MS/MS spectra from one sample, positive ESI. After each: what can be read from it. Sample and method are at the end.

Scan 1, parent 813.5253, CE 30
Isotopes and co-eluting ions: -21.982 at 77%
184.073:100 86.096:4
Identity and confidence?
Ion formula C45H76NNaO8P+; adduct and structure open. The selected precursor is its M+1 isotope peak. tR 6.9 min.

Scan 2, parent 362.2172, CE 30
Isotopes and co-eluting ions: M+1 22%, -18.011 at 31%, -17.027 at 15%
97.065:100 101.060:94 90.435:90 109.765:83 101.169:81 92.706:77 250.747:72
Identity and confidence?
Best ion formula, uncertain: C17H32NO7+. Much of the strong signal is not assigned to this ion. tR 6.9 min.

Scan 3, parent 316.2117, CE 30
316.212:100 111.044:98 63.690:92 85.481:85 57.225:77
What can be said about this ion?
Best ion formula, uncertain: C16H30NO5+. A better scan would help confirm this. Much of the strong signal is not assigned to this ion. The spectrum may be mixed. tR 6.9 min.

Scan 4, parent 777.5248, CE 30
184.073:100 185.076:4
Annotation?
[M+H]+ of PC 36:7, C44H74NO8P. The selected precursor is its M+1 isotope peak. The spectrum may be mixed. tR 7.0 min.

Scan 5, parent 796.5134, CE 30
184.073:100[C5H15NO4P+]
Best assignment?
Tentatively the lipid PS 37:5 (C43H74NO10P, [M+H]+). A better scan would help confirm this. The spectrum may be mixed. tR 7.0 min.

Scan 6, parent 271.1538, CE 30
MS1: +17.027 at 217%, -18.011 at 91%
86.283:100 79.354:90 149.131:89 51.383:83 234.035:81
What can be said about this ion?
Best ion formula, uncertain: C14H23O5+. Another ion of the same compound would help confirm this. Much of the strong signal is not assigned to this ion. tR 7.0 min.

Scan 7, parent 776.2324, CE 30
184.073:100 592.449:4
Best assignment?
Reads as siloxane background ion. A better scan would help confirm this. The spectrum may be mixed. tR 7.0 min.

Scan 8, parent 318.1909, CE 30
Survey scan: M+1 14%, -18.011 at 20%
97.064:100[C6H9O+] 99.044:72[C5H7O2+] 113.060:70[C6H9O2+] 115.075:64[C6H11O2+] 171.222:59 122.981:57 89.085:51 229.123:47
Identity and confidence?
Best ion formula, uncertain: C15H28NO6+. tR 7.0 min.

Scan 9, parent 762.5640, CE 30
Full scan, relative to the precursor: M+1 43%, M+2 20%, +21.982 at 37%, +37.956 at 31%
184.073:100[C5H15NO4P+] 603.535:22[C39H71O4+] 146.981:21 85.102:16[C6H13+] 109.101:14[C8H13+] 579.435:12 748.573:11
Identity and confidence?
Probably PS O-35:1, C41H80NO9P, as [M+H]+. A better scan would help confirm this. tR 7.0 min.

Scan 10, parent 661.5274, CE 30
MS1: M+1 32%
184.073:100[C5H15NO4P+]
What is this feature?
Ion C36H74N2O6P+, likely [M+H]+ of C36H73N2O6P; structure open. tR 7.0 min.

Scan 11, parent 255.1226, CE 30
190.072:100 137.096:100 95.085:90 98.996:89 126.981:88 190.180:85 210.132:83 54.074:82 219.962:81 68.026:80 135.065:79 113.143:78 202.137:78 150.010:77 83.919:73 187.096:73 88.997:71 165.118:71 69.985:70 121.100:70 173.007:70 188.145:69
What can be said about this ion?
Best ion formula, uncertain: C13H19O5+. A better scan would help confirm this. Much of the strong signal is not assigned to this ion. The spectrum may be mixed. tR 7.0 min.

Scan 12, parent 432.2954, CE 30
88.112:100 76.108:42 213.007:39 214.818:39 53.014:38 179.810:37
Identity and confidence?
Best ion formula, uncertain: C22H42NO7+. A better scan would help confirm this. Much of the strong signal is not assigned to this ion. The spectrum may be mixed. tR 7.0 min.

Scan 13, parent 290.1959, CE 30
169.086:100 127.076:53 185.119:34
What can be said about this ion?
Best ion formula, uncertain: C14H28NO5+. A better scan would help confirm this. Much of the strong signal is not assigned to this ion. The spectrum may be mixed. tR 7.0 min.

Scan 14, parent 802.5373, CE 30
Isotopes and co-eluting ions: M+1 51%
184.073:100[C5H15NO4P+]
Identity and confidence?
Ion C46H77NO8P+, likely [M+H]+ of C46H76NO8P; structure open. tR 7.0 min.

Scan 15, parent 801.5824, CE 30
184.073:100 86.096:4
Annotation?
Tentatively the lipid PC 36:3;O (C44H82NO9P, [M+H]+). The selected precursor is its M+1 isotope peak. The spectrum may be mixed. tR 7.0 min.

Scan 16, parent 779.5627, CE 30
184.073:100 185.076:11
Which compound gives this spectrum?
Tentatively the lipid PS 35:0 (C41H80NO10P, [M+H]+). The selected precursor is its M+1 isotope peak. The spectrum may be mixed. tR 7.0 min.

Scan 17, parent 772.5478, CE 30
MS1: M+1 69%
184.073:100[C5H15NO4P+] 631.479:26[C38H65NO6+•] 533.149:20 318.809:16 170.058:15 134.039:15 146.015:14
What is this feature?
Tentatively the lipid PC 34:3;O (C42H78NO9P, [M+H]+). tR 7.0 min.

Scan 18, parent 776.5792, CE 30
184.073:100[C5H15NO4P+]
Annotation?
Ion C42H83NO9P+, likely [M+H]+ of C42H82NO9P; structure open. The spectrum may be mixed. tR 7.0 min.

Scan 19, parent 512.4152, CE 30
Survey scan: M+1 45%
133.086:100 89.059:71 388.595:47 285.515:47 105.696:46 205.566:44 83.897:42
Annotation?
Ion C26H58NO8+, likely [M+NH4]+ of C26H54O8; structure open. Much of the strong signal is not assigned to this ion. tR 7.0 min.

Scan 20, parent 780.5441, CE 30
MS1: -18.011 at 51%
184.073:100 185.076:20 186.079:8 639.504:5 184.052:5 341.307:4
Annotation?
Best ion formula, uncertain: C44H77NO8P+. tR 7.0 min.

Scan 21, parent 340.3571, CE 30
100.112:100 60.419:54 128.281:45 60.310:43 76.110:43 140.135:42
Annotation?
Best ion formula, uncertain: C22H46NO+. Much of the strong signal is not assigned to this ion. tR 7.0 min.

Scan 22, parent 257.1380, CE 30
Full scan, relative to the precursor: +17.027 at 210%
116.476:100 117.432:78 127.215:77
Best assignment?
Best ion formula, uncertain: C13H21O5+. Another ion of the same compound would help confirm this. Much of the strong signal is not assigned to this ion. tR 7.0 min.

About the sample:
Species: Caenorhabditis elegans
Mass spectrometer: Thermo Orbitrap ID-X Tribrid
Method: positive mode lipidomics, C18
Material: whole worms (day 1 adults)
Genotype: wild type
Time: day 1 adult
Medium: NGM plates with OP50, 51 mM NaCl
This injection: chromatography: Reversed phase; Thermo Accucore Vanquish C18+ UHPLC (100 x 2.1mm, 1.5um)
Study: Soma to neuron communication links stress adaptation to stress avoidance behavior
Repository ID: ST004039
